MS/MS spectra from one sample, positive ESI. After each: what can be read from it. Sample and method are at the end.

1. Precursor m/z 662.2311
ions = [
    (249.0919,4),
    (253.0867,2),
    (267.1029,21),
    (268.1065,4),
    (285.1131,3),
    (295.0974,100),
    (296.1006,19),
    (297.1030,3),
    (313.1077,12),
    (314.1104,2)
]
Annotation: Formula candidates: C28H40NO17+, score 0.58. Top candidate: [M+NH4]+ of C28H36O17. Under C28H40NO17+: peaks explained: 313.1077 C18H17O5+, 295.0974 C18H15O4+, 267.1029 C17H15O3+. RT = 225 s

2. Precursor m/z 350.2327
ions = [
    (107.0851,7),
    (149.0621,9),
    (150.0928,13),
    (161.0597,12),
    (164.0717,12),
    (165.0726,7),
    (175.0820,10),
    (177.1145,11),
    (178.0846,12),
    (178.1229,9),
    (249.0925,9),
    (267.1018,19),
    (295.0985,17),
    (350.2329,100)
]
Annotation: Tentative composition C20H32NO4+. RT = 228 s

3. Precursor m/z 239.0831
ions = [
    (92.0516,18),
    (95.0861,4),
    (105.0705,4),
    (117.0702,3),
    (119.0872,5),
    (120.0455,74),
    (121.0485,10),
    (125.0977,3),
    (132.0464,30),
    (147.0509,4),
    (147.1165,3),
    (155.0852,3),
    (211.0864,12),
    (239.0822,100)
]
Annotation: Tentative composition C14H11N2O2+. The call may need more than this one scan. RT = 229 s.
Peak assignments: 239.0822 = C14H11N2O2+ precursor; 132.0464 = C8H6NO+; 120.0455 = C7H6NO+

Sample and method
Species: Ceratotherium simum simum
MS platform: maXis
Study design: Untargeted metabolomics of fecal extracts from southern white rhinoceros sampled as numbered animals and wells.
Preparation in this study: Fecal extracts from a standard methanol extraction; C18 reversed-phase UHPLC with positive-mode LC-MS/MS on a Bruker maXis Impact.
Method: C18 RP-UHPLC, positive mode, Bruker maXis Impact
Extract: methanol
Material: feces
Title: SD Zoo - TheWilds - Maxis
Repository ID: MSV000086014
